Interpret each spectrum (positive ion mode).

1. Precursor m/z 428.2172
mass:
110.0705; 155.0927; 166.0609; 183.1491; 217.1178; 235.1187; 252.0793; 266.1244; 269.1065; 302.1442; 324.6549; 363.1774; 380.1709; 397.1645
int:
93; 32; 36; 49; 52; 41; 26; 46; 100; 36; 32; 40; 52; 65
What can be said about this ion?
Candidate ion formulas, none certain: C23H30N3O5+ (score 0.17, explains 92%). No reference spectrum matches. Observed at 166 s.

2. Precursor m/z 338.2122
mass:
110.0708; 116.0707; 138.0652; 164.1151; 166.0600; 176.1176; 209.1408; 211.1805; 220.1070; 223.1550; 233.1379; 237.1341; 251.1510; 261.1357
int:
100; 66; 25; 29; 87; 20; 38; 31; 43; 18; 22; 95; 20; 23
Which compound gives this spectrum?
By mass alone: 116.0707 C5H10NO2+. Formula: undetermined. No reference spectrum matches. Observed at 215 s.

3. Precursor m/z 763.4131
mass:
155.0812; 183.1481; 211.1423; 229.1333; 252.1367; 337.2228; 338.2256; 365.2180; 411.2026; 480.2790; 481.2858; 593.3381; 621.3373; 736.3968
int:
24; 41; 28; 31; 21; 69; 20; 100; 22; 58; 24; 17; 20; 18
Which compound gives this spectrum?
Losses from the precursor: HCN to 736.3968. Formula: undetermined. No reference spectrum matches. Observed at 280 s.

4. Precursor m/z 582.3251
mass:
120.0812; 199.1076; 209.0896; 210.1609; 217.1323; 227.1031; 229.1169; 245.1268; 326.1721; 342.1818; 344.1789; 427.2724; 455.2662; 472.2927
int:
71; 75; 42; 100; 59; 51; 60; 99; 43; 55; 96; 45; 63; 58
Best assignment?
Formula: undetermined. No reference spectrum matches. Observed at 297 s.

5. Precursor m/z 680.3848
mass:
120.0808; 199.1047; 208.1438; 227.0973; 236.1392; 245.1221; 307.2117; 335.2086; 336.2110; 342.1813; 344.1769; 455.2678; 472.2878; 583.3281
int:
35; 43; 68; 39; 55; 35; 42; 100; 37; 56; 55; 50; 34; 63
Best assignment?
Formula: undetermined. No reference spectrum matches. Observed at 312 s.

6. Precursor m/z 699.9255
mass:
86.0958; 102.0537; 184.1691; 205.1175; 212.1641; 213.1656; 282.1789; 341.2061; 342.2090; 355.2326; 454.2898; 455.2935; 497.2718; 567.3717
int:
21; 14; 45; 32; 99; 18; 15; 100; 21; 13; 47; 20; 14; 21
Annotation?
By mass alone: 102.0537 C4H8NO2+, 86.0958 C5H12N+. Commonly read as 86.0958 (leucine or isoleucine immonium), though other structures fit. Formula: undetermined. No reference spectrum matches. Observed at 417 s.

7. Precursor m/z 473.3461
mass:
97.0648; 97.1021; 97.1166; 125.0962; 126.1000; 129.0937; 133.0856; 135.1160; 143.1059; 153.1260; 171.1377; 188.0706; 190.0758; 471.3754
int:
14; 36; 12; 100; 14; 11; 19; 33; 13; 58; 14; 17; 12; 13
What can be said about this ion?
Best ion formula, uncertain: C26H49O7+. Observed at 505 s.
Fragment ions: 97.0648 C6H9O+ | 97.1021 C7H13+ | 125.0962 C8H13O+ | 135.1160 C10H15+ | 143.1059 C8H15O2+ | 153.1260 C10H17O+ | 171.1377 C10H19O2+
Candidates for C26H48O7 [M+H]+, with the chance of each: 2,2-dicyclohexyl-1,4,7,10,13,16,19-heptaoxacyclohenicosane, C1CCC(C2(C3CCCCC3)COCCOCCOCCOCCOCCOCCO2)CC1 (0.38) | CCCCCCCCCCCC(=O)OC(CO)COC(=O)CCCCCCCC(=O)OCC (0.04) | not listed (0.58)

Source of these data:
Source given for the study: environmental samples
Mass spectrometer: maXis
Preparation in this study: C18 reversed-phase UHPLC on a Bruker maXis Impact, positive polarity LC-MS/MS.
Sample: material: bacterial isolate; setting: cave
Data set: Cave Bacteria Metabolic Profiling
Tags: Cave Bacteria
